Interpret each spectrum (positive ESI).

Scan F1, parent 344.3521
57.071 = 10 "C4H9+"; 71.086 = 8 "C5H11+"; 74.061 = 100 "C3H8NO+";
81.070 = 4; 85.102 = 5 "C6H13+"; 93.070 = 3;
95.086 = 3; 277.217 = 3; 282.243 = 12;
283.246 = 8; 284.258 = 26; 298.026 = 3;
316.037 = 5; 344.353 = 13 "C21H46NO2+ precursor"
Result: Best ion formula, uncertain: C21H46NO2+. Retention 28.5 min.

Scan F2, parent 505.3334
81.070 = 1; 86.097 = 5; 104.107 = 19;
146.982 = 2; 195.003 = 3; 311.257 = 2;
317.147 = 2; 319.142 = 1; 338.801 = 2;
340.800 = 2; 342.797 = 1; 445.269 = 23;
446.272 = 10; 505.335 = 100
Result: Fragments with one fitting formula: 104.107 C5H14NO+, 86.097 C5H12N+, 81.070 C6H9+. Retention 28.6 min.

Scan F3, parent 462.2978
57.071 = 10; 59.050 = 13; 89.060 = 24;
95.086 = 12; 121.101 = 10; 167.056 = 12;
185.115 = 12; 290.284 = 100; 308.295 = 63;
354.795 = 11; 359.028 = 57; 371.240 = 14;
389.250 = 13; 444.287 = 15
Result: Best ion formula, uncertain: C23H45NO6P+. Retention 28.6 min.

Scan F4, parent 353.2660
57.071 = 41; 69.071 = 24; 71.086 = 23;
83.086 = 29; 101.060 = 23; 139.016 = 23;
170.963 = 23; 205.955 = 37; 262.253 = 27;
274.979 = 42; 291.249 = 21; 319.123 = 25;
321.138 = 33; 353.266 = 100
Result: Fragments with one fitting formula: 101.060 C5H9O2+, 83.086 C6H11+, 71.086 C5H11+, 69.071 C5H9+. Retention 28.6 min.

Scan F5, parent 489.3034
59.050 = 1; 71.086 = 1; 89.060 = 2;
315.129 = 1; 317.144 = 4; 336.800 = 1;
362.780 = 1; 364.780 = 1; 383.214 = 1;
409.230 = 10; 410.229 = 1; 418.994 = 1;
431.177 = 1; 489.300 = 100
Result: Fragments with one fitting formula: 89.060 C4H9O2+, 71.086 C5H11+, 59.050 C3H7O+. Retention 28.6 min.

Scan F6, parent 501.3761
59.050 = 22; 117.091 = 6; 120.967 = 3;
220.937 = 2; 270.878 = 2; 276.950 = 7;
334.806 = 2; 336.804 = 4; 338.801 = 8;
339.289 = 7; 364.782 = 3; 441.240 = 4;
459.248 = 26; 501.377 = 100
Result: Best ion formula, uncertain: C26H54NaO7+. Another ion of the same compound would help confirm this. Retention 28.7 min.

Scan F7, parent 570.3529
59.050 = 8 "C3H7O+"; 66.965 = 3; 66.969 = 6;
71.086 = 2; 86.097 = 16 "C5H12N+"; 87.045 = 6 "C4H7O2+";
89.060 = 9; 101.060 = 5 "C5H9O2+"; 104.107 = 100 "C5H14NO+";
133.086 = 6; 146.982 = 31 "C2H5NaO4P+"; 365.305 = 8 "C23H41O3+";
511.280 = 96 "C25H45NaO7P+"; 512.282 = 12
Result: Tentatively the lipid LPC 20:2 (C28H54NO7P, [M+Na]+). Retention 28.7 min.

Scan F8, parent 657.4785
59.050 = 100 "C3H7O+"; 86.097 = 5; 89.060 = 17 "C4H9O2+";
101.060 = 16 "C5H9O2+"; 104.107 = 38; 115.076 = 7 "C6H11O2+";
117.091 = 25 "C6H13O2+"; 268.263 = 8; 373.191 = 8;
514.500 = 7; 542.181 = 4; 556.257 = 5;
579.063 = 5; 632.746 = 4
Result: Likely PPG (11), CC(O)COC(C)COC(C)COC(C)COC(C)COC(C)COC(C)COC(C)COC(C)COC(C)COC(C)CO or a close isomer (C33H68O12, [M+H]+). Retention 28.8 min.
Candidates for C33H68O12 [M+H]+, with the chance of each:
- PPG (11), CC(O)COC(C)COC(C)COC(C)COC(C)COC(C)COC(C)COC(C)COC(C)COC(C)COC(C)CO, p=0.38
- not listed, p=0.62

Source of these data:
Species: Bathymodiolus childressi
Instrument: Q Exactive
Preparation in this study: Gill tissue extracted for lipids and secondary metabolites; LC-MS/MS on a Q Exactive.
Material: gill tissue
Study: Bathymodiolus comp
Tags: metabolomics
Repository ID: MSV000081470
